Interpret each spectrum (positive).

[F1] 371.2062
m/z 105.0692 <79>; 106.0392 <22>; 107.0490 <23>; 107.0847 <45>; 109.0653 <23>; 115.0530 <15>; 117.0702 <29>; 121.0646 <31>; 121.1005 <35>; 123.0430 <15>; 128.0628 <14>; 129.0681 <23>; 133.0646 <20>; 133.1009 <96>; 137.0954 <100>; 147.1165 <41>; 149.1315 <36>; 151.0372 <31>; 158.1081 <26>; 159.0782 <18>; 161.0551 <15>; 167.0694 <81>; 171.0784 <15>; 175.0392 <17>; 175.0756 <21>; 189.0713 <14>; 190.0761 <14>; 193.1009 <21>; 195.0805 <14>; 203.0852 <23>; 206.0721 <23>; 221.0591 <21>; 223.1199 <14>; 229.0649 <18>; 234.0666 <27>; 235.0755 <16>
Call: Best ion formula, uncertain: C19H31O7+. Retention 4.7 min.
Fragment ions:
105.0692 C8H9+
107.0490 C7H7O+
107.0847 C8H11+
115.0530 C9H7+
117.0702 C9H9+
121.0646 C8H9O+
123.0430 C7H7O2+
133.0646 C9H9O+
137.0954 C9H13O+
147.1165 C11H15+
149.1315 C11H17+
158.1081 C12H14+•
167.0694 C9H11O3+
190.0761 C15H10+•
193.1009 C15H13+
203.0852 C16H11+

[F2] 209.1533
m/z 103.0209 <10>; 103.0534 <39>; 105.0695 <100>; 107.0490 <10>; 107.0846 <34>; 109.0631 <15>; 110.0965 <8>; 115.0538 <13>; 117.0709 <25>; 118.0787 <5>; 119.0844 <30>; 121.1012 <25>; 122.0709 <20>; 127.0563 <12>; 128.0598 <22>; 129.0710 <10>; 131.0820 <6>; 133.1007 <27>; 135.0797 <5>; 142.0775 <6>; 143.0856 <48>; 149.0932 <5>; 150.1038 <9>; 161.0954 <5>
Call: Ion C13H21O2+, likely [M+H]+ of C13H20O2; structure open. Retention 4.7 min.
Fragment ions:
103.0534 C8H7+
105.0695 C8H9+
107.0490 C7H7O+
107.0846 C8H11+
119.0844 C9H11+ loss of C4H10O2
135.0797 C9H11O+ loss of C4H10O
143.0856 C11H11+ loss of C2H10O2
161.0954 C11H13O+ loss of C2H8O

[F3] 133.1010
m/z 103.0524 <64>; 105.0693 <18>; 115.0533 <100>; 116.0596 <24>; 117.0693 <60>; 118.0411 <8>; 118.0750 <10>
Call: Ion formula C10H13+; adduct and structure open. May be an in-source fragment. Much of the strong signal is not assigned to this ion. Retention 4.7 min.

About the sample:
Organism or sample type: Oldenlandia diffusa
Mass spectrometer: 6545 Q-TOF LC/MS
Preparation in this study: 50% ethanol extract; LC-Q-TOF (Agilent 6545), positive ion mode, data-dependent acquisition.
Study design: Herbal medicine extract of Oldenlandia diffusa (BHSSC) was prepared with 50% ethanol and profiled by LC-Q-TOF in positive ion mode. Five replicate data-dependent acquisition runs are provided with no comparison groups.
Material: herbal medicine (traditional Chinese medicine) extract
Extract: 50% ethanol
Dataset: TCM BHSSC 50% EtOH extract Positive ion data
Accession: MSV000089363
